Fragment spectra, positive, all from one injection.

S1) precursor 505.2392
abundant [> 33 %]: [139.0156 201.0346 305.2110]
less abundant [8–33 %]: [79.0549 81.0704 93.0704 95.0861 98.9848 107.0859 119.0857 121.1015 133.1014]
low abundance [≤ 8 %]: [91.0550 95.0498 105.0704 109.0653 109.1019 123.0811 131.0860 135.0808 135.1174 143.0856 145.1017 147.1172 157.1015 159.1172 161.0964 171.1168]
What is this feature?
By mass alone: 171.1168 C13H15+, 159.1172 C12H15+, 147.1172 C11H15+, 143.0856 C11H11+, 135.0808 C9H11O+, 131.0860 C10H11+, 123.0811 C8H11O+, 121.1015 C9H13+, 119.0857 C9H11+, 109.1019 C8H13+, 109.0653 C7H9O+, 107.0859 C8H11+, 105.0704 C8H9+, 95.0861 C7H11+, 95.0498 C6H7O+, 93.0704 C7H9+, 91.0550 C7H7+, 81.0704 C6H9+, 79.0549 C6H7+. Formula candidates: C20H42O12P+ 0.21. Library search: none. It comes off at 8.7 min.

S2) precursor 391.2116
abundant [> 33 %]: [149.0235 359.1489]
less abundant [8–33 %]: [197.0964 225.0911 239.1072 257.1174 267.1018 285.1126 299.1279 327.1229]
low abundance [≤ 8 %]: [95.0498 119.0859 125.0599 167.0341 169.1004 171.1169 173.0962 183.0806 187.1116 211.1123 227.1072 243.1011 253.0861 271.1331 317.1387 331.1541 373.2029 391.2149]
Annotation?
Ion C22H31O6+, likely [M+H]+ of C22H30O6; structure open. Some main peaks are unassigned, so the spectrum may be mixed. It comes off at 8.6 min.

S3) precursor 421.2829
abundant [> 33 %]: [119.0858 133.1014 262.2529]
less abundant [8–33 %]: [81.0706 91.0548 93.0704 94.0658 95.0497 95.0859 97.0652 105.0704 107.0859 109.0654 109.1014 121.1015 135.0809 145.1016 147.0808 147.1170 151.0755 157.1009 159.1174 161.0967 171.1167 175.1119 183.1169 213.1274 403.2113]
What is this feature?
Ion formula probably C20H42N2O5P+. A better scan would help confirm this. It comes off at 8.7 min.
Peak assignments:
  81.0706 = C6H9+
  91.0548 = C7H7+
  93.0704 = C7H9+
  94.0658 = C6H8N+
  95.0497 = C6H7O+
  95.0859 = C7H11+
  97.0652 = C6H9O+
  105.0704 = C8H9+
  107.0859 = C8H11+
  109.0654 = C7H9O+
  109.1014 = C8H13+
  119.0858 = C9H11+
  121.1015 = C9H13+
  135.0809 = C9H11O+
  147.0808 = C10H11O+
  147.1170 = C11H15+
  151.0755 = C9H11O2+
  159.1174 = C12H15+
  161.0967 = C11H13O+
  171.1167 = C13H15+
  175.1119 = C12H15O+
  183.1169 = C14H15+
  213.1274 = C15H17O+
  262.2529 = C18H32N+

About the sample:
Source given for the study: environmental samples
Mass spectrometer: Q Exactive
Preparation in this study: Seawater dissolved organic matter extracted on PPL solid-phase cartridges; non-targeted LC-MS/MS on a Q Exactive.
Extract: PPL solid-phase extraction
Material: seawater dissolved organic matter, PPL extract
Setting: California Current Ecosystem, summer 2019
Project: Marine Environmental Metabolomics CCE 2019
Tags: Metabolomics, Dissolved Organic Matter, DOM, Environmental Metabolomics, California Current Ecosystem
